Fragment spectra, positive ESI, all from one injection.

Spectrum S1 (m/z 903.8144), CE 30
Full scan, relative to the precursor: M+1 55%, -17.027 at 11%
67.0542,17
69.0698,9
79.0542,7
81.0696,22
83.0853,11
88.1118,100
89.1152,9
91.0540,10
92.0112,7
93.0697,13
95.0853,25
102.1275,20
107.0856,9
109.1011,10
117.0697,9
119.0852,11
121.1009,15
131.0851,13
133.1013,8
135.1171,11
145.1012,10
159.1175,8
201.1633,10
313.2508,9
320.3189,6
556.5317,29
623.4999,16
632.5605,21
Low-mass fragments fit 145.1012 C11H13+, 133.1013 C10H13+, 131.0851 C10H11+, 121.1009 C9H13+, 119.0852 C9H11+, 117.0697 C9H9+, 109.1011 C8H13+, 107.0856 C8H11+, 102.1275 C6H16N+, 95.0853 C7H11+, 93.0697 C7H9+, 91.0540 C7H7+, 88.1118 C5H14N+, 83.0853 C6H11+, 81.0696 C6H9+, 79.0542 C6H7+, 69.0698 C5H9+, 67.0542 C5H7+. No confident formula. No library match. Retention time: 1466 s.

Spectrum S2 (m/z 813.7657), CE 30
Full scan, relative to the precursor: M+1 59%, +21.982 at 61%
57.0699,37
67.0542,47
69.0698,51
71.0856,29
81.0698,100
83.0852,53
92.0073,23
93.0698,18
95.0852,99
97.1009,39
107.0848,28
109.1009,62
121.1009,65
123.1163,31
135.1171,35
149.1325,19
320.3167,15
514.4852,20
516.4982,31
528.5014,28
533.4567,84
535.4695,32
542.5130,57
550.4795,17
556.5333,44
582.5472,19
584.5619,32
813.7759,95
Low-mass fragments fit 149.1325 C11H17+, 123.1163 C9H15+, 121.1009 C9H13+, 109.1009 C8H13+, 107.0848 C8H11+, 97.1009 C7H13+, 95.0852 C7H11+, 93.0698 C7H9+, 83.0852 C6H11+, 81.0698 C6H9+, 71.0856 C5H11+, 69.0698 C5H9+, 67.0542 C5H7+, 57.0699 C4H9+. No confident formula. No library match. Retention time: 1466 s.

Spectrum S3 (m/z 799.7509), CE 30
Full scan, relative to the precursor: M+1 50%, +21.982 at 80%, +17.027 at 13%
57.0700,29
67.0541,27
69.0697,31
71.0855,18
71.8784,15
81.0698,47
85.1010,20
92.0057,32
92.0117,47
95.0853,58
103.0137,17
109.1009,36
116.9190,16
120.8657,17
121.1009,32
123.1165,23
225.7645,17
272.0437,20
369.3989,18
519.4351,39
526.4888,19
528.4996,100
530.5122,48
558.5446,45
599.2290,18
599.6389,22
Low-mass fragments fit 123.1165 C9H15+, 121.1009 C9H13+, 109.1009 C8H13+, 95.0853 C7H11+, 85.1010 C6H13+, 81.0698 C6H9+, 71.0855 C5H11+, 69.0697 C5H9+, 67.0541 C5H7+, 57.0700 C4H9+. No confident formula. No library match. Retention time: 1467 s.

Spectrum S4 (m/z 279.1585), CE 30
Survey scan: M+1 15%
57.0700,5 C4H9+
71.0854,6 C5H11+
149.0230,100 C8H5O3+
167.0336,4
[M+H]+ of C16H22O4; best candidate, uncertain: MEHP, CCCCC(CC)COC(=O)c1ccccc1C(=O)O. Likely class: Benzene and substituted derivatives. Retention time: 1468 s.
Ranked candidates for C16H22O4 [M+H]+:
  67% MEHP, CCCCC(CC)COC(=O)c1ccccc1C(=O)O
  4% Octyl hydrogen phthalate, CCCCCCCCOC(=O)c1ccccc1C(=O)O
  29% none of these

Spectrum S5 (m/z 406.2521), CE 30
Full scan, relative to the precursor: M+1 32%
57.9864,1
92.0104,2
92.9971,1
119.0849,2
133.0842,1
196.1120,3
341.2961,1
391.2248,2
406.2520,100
Composition C30H32N+; not identified further. A better scan would help confirm this. Retention time: 1469 s.

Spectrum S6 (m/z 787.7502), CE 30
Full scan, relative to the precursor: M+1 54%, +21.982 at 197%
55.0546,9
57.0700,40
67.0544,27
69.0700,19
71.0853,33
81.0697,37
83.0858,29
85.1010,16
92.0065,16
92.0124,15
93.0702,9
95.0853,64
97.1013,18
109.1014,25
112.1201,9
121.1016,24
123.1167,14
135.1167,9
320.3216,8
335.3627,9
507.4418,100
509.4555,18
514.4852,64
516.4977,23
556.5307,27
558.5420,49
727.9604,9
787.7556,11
Low-mass fragments fit 135.1167 C10H15+, 123.1167 C9H15+, 109.1014 C8H13+, 97.1013 C7H13+, 95.0853 C7H11+, 85.1010 C6H13+, 83.0858 C6H11+, 81.0697 C6H9+, 71.0853 C5H11+, 69.0700 C5H9+, 67.0544 C5H7+, 57.0700 C4H9+, 55.0546 C4H7+. No confident formula. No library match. Retention time: 1469 s.

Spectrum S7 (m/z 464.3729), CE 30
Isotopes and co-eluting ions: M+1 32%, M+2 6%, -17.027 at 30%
57.0698,2
74.0963,100 C4H12N+
Ion formula probably C28H50NO4+. Retention time: 1469 s.

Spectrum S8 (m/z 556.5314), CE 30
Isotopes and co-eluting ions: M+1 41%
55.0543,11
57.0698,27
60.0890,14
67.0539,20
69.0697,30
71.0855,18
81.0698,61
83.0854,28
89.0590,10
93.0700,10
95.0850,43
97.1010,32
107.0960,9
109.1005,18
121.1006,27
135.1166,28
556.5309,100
Tentative formulas, best first: C34H70NO4+ 0.53. If C34H70NO4+: fragments: 135.1166 C10H15+, 121.1006 C9H13+, 109.1005 C8H13+, 97.1010 C7H13+, 95.0850 C7H11+, 93.0700 C7H9+, 83.0854 C6H11+, 81.0698 C6H9+, 71.0855 C5H11+, 69.0697 C5H9+, 67.0539 C5H7+, 57.0698 C4H9+, 55.0543 C4H7+. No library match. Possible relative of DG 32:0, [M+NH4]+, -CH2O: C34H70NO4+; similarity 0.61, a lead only. Retention time: 1469 s.

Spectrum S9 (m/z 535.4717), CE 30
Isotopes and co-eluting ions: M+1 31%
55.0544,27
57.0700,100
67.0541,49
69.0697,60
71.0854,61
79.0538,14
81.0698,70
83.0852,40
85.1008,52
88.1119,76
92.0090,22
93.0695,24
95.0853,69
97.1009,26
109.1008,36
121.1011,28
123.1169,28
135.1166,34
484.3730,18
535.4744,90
Low-mass fragments fit 135.1166 C10H15+, 123.1169 C9H15+, 121.1011 C9H13+, 109.1008 C8H13+, 97.1009 C7H13+, 95.0853 C7H11+, 93.0695 C7H9+, 88.1119 C5H14N+, 85.1008 C6H13+, 83.0852 C6H11+, 81.0698 C6H9+, 79.0538 C6H7+, 71.0854 C5H11+, 69.0697 C5H9+, 67.0541 C5H7+, 57.0700 C4H9+, 55.0544 C4H7+. No confident formula. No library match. Retention time: 1471 s.

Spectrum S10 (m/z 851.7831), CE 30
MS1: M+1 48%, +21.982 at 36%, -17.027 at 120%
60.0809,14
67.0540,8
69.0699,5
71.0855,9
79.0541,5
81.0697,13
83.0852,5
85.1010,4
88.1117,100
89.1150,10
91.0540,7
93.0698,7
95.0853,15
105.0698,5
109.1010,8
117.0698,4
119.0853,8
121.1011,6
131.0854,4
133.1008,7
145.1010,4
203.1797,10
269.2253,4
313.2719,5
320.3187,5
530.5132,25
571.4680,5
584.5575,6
Low-mass fragments fit 133.1008 C10H13+, 121.1011 C9H13+, 119.0853 C9H11+, 109.1010 C8H13+, 105.0698 C8H9+, 95.0853 C7H11+, 93.0698 C7H9+, 91.0540 C7H7+, 88.1117 C5H14N+, 81.0697 C6H9+, 79.0541 C6H7+, 71.0855 C5H11+, 67.0540 C5H7+, 60.0809 C3H10N+. No confident formula. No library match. Retention time: 1472 s.

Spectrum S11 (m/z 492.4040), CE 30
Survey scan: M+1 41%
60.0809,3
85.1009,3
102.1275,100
Ion formula probably C30H54NO4+. Retention time: 1472 s.

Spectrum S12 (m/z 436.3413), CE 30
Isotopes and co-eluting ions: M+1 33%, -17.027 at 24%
57.0700,7 C4H9+
71.0856,14 C5H11+
92.0083,8
110.0967,3
149.0229,100 C8H5O3+
167.0336,16 C8H7O4+
204.7845,3
Likely formula C26H42O4 ([M+NH4]+, ion C26H46NO4+). Likely class: Benzene and substituted derivatives. Retention time: 1473 s.
Ranked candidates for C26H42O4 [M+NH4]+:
  11% Dinonyl phthalate, CCCCCCCCCOC(=O)c1ccccc1C(=O)OCCCCCCCCC
  5% Octyl decyl phthalate, CCCCCCCCCCOC(=O)c1ccccc1C(=O)OCCCCCCCC
  4% 1-O-heptyl 2-O-undecyl benzene-1,2-dicarboxylate, CCCCCCCCCCCOC(=O)c1ccccc1C(=O)OCCCCCCC
  3% bis(2-ethylheptyl) benzene-1,2-dicarboxylate, CCCCCC(CC)COC(=O)c1ccccc1C(=O)OCC(CC)CCCCC
  77% none of these

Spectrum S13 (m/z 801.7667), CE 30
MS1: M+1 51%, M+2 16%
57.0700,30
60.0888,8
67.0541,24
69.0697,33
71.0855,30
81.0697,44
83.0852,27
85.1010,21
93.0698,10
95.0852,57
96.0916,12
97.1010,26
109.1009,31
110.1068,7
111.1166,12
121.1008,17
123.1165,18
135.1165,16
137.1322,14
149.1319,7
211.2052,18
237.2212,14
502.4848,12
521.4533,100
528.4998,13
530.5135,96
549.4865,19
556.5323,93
Low-mass fragments fit 149.1319 C11H17+, 137.1322 C10H17+, 135.1165 C10H15+, 123.1165 C9H15+, 121.1008 C9H13+, 111.1166 C8H15+, 109.1009 C8H13+, 97.1010 C7H13+, 95.0852 C7H11+, 93.0698 C7H9+, 85.1010 C6H13+, 83.0852 C6H11+, 81.0697 C6H9+, 71.0855 C5H11+, 69.0697 C5H9+, 67.0541 C5H7+, 57.0700 C4H9+. No confident formula. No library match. Retention time: 1473 s.

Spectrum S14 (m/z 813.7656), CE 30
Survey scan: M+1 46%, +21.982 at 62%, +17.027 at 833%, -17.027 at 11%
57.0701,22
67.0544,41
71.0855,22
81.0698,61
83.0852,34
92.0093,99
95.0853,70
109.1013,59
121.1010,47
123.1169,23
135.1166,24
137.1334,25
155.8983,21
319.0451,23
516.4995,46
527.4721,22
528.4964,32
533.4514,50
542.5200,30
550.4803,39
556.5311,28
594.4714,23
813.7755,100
Low-mass fragments fit 135.1166 C10H15+, 123.1169 C9H15+, 121.1010 C9H13+, 109.1013 C8H13+, 95.0853 C7H11+, 83.0852 C6H11+, 81.0698 C6H9+, 71.0855 C5H11+, 67.0544 C5H7+, 57.0701 C4H9+. No confident formula. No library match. Retention time: 1473 s.

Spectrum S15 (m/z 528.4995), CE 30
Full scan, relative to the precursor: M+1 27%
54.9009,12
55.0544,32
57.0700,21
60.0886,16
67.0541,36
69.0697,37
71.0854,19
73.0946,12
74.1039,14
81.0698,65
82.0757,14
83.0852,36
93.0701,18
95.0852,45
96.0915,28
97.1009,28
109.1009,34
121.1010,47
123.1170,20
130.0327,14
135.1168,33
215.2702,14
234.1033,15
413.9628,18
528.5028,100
Tentative formulas, best first: C32H66NO4+ 0.50. If C32H66NO4+: fragments: 135.1168 C10H15+, 123.1170 C9H15+, 121.1010 C9H13+, 109.1009 C8H13+, 97.1009 C7H13+, 95.0852 C7H11+, 93.0701 C7H9+, 83.0852 C6H11+, 81.0698 C6H9+, 71.0854 C5H11+, 69.0697 C5H9+, 67.0541 C5H7+, 57.0700 C4H9+, 55.0544 C4H7+. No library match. Retention time: 1475 s.

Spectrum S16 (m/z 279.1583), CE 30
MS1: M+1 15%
57.0699,5 C4H9+
71.0855,5 C5H11+
149.0230,100 C8H5O3+
167.0335,4
[M+H]+ of C16H22O4; best candidate, uncertain: MEHP, CCCCC(CC)COC(=O)c1ccccc1C(=O)O. Likely class: Benzene and substituted derivatives. Retention time: 1475 s.
Ranked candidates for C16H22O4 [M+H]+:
  66% MEHP, CCCCC(CC)COC(=O)c1ccccc1C(=O)O
  4% Octyl hydrogen phthalate, CCCCCCCCOC(=O)c1ccccc1C(=O)O
  30% none of these

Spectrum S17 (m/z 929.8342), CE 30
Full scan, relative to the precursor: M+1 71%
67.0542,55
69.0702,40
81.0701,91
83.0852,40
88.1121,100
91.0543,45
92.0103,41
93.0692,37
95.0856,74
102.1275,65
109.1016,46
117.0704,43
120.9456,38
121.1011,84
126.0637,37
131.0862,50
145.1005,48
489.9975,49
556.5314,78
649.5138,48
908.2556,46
Ion formula probably C59H110NO6+. What was isolated is the M+1 isotope of that ion. Retention time: 1475 s.

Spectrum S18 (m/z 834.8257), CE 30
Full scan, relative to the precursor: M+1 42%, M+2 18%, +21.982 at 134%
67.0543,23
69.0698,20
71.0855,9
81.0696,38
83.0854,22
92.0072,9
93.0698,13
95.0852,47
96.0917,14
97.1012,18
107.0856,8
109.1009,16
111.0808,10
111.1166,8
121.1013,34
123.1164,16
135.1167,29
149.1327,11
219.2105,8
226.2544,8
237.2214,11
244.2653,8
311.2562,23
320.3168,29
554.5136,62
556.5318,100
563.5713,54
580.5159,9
Low-mass fragments fit 135.1167 C10H15+, 123.1164 C9H15+, 121.1013 C9H13+, 111.1166 C8H15+, 109.1009 C8H13+, 107.0856 C8H11+, 97.1012 C7H13+, 95.0852 C7H11+, 93.0698 C7H9+, 83.0854 C6H11+, 81.0696 C6H9+, 71.0855 C5H11+, 69.0698 C5H9+, 67.0543 C5H7+. No confident formula. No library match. Retention time: 1476 s.

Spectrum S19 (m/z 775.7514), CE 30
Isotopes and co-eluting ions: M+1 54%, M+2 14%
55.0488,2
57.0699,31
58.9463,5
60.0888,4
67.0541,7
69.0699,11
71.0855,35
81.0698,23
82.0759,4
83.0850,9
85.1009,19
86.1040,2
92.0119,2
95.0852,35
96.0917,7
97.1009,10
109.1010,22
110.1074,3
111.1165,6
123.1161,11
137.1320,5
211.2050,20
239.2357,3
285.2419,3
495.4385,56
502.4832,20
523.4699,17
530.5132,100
Low-mass fragments fit 137.1320 C10H17+, 123.1161 C9H15+, 111.1165 C8H15+, 109.1010 C8H13+, 97.1009 C7H13+, 95.0852 C7H11+, 85.1009 C6H13+, 83.0850 C6H11+, 81.0698 C6H9+, 71.0855 C5H11+, 69.0699 C5H9+, 67.0541 C5H7+, 57.0699 C4H9+. No confident formula. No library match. Retention time: 1476 s.

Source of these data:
Source: Mus musculus
Mass spectrometer: Thermo Q Exactive Orbitrap
Preparation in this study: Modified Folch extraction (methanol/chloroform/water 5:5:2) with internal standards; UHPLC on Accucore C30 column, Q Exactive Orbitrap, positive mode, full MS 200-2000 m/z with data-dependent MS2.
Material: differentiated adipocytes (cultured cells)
Strain: 3T3-L1
Dose: 100 uM
Genotype: Bckdha knockout
Time: 96 h
Cobalamin: 500 nM
Treatment: iso-FA 16:0[D7] tracer
Study: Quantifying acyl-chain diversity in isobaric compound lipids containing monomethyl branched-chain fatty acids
